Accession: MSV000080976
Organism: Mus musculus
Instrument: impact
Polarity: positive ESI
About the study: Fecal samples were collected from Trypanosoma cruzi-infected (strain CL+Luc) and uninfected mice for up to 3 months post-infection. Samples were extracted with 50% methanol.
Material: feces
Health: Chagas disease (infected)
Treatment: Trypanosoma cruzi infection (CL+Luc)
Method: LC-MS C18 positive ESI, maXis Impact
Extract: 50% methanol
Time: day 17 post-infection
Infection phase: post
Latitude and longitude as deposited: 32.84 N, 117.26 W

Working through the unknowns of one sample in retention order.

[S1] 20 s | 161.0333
{68.9862, Intensität 9 / 84.9641, Intensität 11 / 85.0180, Intensität 40 / 86.9978, Intensität 30 / 88.9960, Intensität 7 / 96.9918, Intensität 8 / 101.0137, Intensität 8 / 101.0637, Intensität 17 / 103.0282, Intensität 78 C4H4N2Na+ (C2H2O2 lost) / 104.0306, Intensität 7 / 105.0076, Intensität 48 C3H2N2NaO+ (C3H4O lost) / 107.0036, Intensität 12 / 115.0288, Intensität 19 / 119.0232, Intensität 13 C4H4N2NaO+ (C2H2O lost) / 121.0392, Intensität 80 / 122.0405, Intensität 11 / 123.0168, Intensität 28 C3H4N2NaO2+ (C3H2 lost) / 125.0226, Intensität 7 / 131.0231, Intensität 27 C5H4N2NaO+ (CH2O lost) / 132.0252, Intensität 7 / 133.0379, Intensität 100 C5H6N2NaO+ (CO lost) / 134.0392, Intensität 16 / 135.0365, Intensität 8 / 137.0341, Intensität 9 / 149.0333, Intensität 20 / 151.0495, Intensität 65 / 152.0538, Intensität 6 / 161.0348, Intensität 15 C6H6N2NaO2+ precursor}
Assignment: Best ion formula, uncertain: C6H6N2NaO2+. This ion alone may not settle the call.

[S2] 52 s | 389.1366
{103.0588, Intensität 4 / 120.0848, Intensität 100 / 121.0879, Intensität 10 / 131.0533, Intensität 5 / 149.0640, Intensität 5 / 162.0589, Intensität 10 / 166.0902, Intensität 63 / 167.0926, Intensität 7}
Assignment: Tentative formulas, best first: C14H26N2NaO7S+, score 0.09.

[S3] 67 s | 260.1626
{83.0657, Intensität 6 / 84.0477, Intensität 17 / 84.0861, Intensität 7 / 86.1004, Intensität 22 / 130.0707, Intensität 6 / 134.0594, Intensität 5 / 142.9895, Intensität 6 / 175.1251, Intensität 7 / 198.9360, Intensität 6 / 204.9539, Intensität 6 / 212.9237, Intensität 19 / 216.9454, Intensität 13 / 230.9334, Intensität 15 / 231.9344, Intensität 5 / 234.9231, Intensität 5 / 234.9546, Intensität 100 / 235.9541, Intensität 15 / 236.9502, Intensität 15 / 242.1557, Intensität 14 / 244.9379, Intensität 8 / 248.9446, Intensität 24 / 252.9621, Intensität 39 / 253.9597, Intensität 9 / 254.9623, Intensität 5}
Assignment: Composition C11H22N3O4+; not identified further. A better scan would help confirm this. Much of the strong signal is not assigned to this ion.
